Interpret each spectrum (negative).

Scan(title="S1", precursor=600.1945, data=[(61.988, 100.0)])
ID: Candidate ion formulas, none certain: C26H34NO15- 0.55. Energy setting: 27.5.

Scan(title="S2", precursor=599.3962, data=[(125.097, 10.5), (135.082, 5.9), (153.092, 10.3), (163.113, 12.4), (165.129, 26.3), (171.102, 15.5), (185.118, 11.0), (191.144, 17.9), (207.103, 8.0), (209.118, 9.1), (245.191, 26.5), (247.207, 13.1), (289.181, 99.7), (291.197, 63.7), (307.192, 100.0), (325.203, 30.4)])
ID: Tentative composition C36H55O7-. Confidence 0.77. Energy setting: 27.5.

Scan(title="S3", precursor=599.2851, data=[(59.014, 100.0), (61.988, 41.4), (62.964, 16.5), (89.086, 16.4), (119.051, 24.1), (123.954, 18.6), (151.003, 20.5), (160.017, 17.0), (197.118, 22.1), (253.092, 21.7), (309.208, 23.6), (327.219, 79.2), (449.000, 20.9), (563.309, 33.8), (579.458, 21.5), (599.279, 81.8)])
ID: Mass differences fit HCl to 563.309. By mass alone: 59.014 C2H3O2-. Energy setting: 27.5.

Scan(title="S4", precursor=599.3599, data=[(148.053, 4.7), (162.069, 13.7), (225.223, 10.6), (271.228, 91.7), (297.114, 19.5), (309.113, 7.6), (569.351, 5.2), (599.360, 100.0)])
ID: Fragments: 309.113 C19H17O4-, 297.114 C18H17O4-, 271.228 C16H31O3-, 225.223 C15H29O-. Tentative composition C35H51O8-. Confidence 0.63. Energy setting: 27.5.
Structure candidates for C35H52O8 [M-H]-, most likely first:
CCCCCCCCCCCCCCC(OC1COc2ccccc2OCCOCCOc2ccccc2OC1)C(=O)O: 13%
other: 87%

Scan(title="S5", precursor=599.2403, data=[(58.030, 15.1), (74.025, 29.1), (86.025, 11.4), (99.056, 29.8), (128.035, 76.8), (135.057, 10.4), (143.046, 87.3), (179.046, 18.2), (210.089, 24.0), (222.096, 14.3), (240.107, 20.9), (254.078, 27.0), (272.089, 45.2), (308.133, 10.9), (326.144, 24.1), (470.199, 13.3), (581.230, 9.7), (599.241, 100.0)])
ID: Mass differences fit H2O to 581.230, C5H7NO3 to 470.199. By mass alone: 143.046 C5H7N2O3-, 128.035 C5H6NO3-, 99.056 C4H7N2O-. Candidate ion formulas, none certain: C26H39N4O10S- 0.08. Energy setting: 27.5.

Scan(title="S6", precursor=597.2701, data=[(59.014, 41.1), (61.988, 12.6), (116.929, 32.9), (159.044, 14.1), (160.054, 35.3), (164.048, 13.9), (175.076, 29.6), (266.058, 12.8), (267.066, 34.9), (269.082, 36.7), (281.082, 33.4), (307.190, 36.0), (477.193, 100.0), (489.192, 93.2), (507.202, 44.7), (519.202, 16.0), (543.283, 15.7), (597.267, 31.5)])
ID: By mass alone: 59.014 C2H3O2-. Energy setting: 27.5.

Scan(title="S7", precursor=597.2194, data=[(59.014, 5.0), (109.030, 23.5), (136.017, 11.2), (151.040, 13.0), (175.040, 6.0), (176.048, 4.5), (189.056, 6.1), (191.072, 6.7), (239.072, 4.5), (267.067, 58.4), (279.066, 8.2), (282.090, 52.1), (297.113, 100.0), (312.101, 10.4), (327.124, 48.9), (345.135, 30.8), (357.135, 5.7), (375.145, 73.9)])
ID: Peaks explained: 375.145 C20H23O7-, 297.113 C18H17O4-, 267.067 C16H11O4-. Tentatively COc1cc(C2OCC(C(O)c3ccc(OC4OC(CO)C(O)C(O)C4O)c(OC)c3)C2CO)ccc1O or a related isomer (C26H34O12, [M+CH3COO]-). Class: Lignan glycosides. Confidence 0.51. Energy setting: 27.5.

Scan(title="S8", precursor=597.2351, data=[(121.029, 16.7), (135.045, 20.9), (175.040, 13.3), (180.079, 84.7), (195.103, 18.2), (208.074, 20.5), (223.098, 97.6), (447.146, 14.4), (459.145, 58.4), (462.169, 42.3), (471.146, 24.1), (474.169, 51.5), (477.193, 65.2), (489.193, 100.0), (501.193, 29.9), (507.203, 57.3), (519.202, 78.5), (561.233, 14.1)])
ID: Candidate ion formulas, none certain: C33H33N4O7- 0.09. Energy setting: 27.5.

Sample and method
Organism listed for the study: Cycas revoluta
Acquired on: Q Exactive
Dataset: Reference metabolome of Cycas revoluta, several tissues, redundant spectra removed
